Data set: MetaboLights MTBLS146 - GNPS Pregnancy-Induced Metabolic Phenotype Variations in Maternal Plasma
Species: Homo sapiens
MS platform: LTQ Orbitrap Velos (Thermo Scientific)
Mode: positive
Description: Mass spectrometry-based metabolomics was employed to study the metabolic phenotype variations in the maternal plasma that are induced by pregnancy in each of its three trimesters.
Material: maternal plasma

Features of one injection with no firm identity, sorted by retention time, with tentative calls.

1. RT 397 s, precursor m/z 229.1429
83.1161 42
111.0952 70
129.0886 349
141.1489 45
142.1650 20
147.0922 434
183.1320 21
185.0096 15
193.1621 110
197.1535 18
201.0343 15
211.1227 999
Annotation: Best ion formula, uncertain: C12H21O4+. This scan alone may not settle the call. Some main peaks are unassigned, so the spectrum may be mixed.

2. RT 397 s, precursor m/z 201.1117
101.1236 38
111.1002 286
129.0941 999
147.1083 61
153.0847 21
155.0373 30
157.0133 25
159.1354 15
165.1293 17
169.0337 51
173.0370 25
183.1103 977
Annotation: Best ion formula, uncertain: C10H17O4+. This scan alone may not settle the call. Some main peaks are unassigned, so the spectrum may be mixed.

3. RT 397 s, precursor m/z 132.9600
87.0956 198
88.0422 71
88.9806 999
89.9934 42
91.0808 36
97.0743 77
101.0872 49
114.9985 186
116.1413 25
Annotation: Reads as inorganic or metal-containing ion. This scan alone may not settle the call.

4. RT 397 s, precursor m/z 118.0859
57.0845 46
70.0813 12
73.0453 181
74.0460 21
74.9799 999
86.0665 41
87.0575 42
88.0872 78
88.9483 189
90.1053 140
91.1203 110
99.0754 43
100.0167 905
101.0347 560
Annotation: Best ion formula, uncertain: C5H12NO2+. This scan alone may not settle the call. Some main peaks are unassigned, so the spectrum may be mixed.

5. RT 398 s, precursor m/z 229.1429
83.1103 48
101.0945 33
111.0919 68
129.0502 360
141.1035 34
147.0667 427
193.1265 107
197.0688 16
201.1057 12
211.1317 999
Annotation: Best ion formula, uncertain: C12H21O4+. This scan alone may not settle the call.
Assigned peaks: 147.0667 C6H11O4+ (loss of C6H10); 211.1317 C12H19O3+ (loss of H2O)

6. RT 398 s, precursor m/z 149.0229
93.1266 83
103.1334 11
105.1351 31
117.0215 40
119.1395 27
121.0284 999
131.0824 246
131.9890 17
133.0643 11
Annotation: Best ion formula, uncertain: C8H5O3+.
Assigned peaks: 121.0284 C7H5O2+ (loss of CO)

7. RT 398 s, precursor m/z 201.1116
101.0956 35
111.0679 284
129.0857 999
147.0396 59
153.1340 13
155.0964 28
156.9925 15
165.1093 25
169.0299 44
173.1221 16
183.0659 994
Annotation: Best ion formula, uncertain: C10H17O4+. This scan alone may not settle the call. Some main peaks are unassigned, so the spectrum may be mixed.

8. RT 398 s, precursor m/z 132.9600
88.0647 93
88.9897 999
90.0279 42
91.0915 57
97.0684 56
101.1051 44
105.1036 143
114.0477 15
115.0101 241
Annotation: Reads as inorganic or metal-containing ion. This scan alone may not settle the call.

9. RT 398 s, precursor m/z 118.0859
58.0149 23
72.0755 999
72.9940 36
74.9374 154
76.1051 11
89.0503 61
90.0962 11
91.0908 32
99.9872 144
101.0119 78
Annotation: Best ion formula, uncertain: C5H12NO2+. Some main peaks are unassigned, so the spectrum may be mixed.

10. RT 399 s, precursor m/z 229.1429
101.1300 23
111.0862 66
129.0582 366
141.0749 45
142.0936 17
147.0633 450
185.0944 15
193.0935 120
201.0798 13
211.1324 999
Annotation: Best ion formula, uncertain: C12H21O4+. This scan alone may not settle the call.
Assigned peaks: 211.1324 C12H19O3+ (loss of H2O)

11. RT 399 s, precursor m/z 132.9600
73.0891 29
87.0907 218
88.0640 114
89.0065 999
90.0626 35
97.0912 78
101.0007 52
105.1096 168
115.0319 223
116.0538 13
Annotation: Reads as inorganic or metal-containing ion. This scan alone may not settle the call.

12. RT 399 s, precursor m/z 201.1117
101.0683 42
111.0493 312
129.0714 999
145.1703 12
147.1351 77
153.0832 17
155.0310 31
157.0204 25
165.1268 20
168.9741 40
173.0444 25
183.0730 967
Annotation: Best ion formula, uncertain: C10H17O4+. This scan alone may not settle the call. Some main peaks are unassigned, so the spectrum may be mixed.

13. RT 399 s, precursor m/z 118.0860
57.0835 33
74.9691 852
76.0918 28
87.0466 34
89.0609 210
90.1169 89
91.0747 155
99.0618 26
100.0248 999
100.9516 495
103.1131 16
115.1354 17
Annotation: Best ion formula, uncertain: C5H12NO2+. Some main peaks are unassigned, so the spectrum may be mixed.

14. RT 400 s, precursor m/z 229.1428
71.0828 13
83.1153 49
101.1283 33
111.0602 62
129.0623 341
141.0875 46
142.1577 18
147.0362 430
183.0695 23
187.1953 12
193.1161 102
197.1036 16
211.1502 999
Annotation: Best ion formula, uncertain: C12H21O4+. This scan alone may not settle the call. Some main peaks are unassigned, so the spectrum may be mixed.

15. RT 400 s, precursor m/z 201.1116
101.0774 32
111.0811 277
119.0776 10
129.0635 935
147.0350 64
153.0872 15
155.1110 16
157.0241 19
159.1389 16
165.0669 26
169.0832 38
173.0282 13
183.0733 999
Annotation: Best ion formula, uncertain: C10H17O4+. This scan alone may not settle the call. Some main peaks are unassigned, so the spectrum may be mixed.

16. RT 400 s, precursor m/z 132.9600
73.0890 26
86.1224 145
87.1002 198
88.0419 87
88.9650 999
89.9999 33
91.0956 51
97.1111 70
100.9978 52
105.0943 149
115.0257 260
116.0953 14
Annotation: Reads as inorganic or metal-containing ion. This scan alone may not settle the call.

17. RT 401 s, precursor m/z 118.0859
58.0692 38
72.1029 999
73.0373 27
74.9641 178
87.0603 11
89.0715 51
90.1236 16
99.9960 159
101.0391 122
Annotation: Best ion formula, uncertain: C5H12NO2+. This scan alone may not settle the call. Some main peaks are unassigned, so the spectrum may be mixed.

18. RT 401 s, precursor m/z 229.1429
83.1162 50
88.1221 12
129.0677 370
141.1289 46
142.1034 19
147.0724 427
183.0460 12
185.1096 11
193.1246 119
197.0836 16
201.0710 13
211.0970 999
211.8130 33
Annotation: Best ion formula, uncertain: C12H21O4+. This scan alone may not settle the call. Some main peaks are unassigned, so the spectrum may be mixed.

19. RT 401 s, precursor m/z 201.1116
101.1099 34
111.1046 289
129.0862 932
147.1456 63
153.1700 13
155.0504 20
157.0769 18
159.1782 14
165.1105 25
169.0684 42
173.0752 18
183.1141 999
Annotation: Best ion formula, uncertain: C10H17O4+. This scan alone may not settle the call. Some main peaks are unassigned, so the spectrum may be mixed.

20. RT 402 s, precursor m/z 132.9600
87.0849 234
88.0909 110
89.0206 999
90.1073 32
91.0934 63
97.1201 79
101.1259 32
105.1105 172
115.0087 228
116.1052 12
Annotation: Reads as inorganic or metal-containing ion. This scan alone may not settle the call.

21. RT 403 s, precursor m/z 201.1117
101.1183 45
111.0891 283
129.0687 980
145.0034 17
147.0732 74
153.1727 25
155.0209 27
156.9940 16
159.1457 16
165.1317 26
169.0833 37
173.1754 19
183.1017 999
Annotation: Best ion formula, uncertain: C10H17O4+. This scan alone may not settle the call.
Assigned peaks: 129.0687 C10H9+ (loss of H8O4); 183.1017 C10H15O3+ (loss of H2O)

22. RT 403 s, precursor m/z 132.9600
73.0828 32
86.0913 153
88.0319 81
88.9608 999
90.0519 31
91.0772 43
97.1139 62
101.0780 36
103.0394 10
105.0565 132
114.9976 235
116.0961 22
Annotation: Reads as inorganic or metal-containing ion. This scan alone may not settle the call.

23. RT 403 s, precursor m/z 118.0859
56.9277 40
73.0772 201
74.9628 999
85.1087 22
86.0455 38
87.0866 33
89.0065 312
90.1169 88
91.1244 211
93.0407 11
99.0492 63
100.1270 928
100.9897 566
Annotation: Best ion formula, uncertain: C5H12NO2+. This scan alone may not settle the call. Some main peaks are unassigned, so the spectrum may be mixed.

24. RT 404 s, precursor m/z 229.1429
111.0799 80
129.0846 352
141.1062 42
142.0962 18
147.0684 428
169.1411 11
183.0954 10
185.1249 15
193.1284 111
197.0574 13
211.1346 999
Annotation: Best ion formula, uncertain: C12H21O4+. This scan alone may not settle the call.
Assigned peaks: 111.0799 C7H11O+ (loss of C5H10O3); 211.1346 C12H19O3+ (loss of H2O)

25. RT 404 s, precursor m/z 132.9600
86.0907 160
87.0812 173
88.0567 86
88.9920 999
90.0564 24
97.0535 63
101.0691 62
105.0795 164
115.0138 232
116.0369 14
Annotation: Reads as inorganic or metal-containing ion. This scan alone may not settle the call.
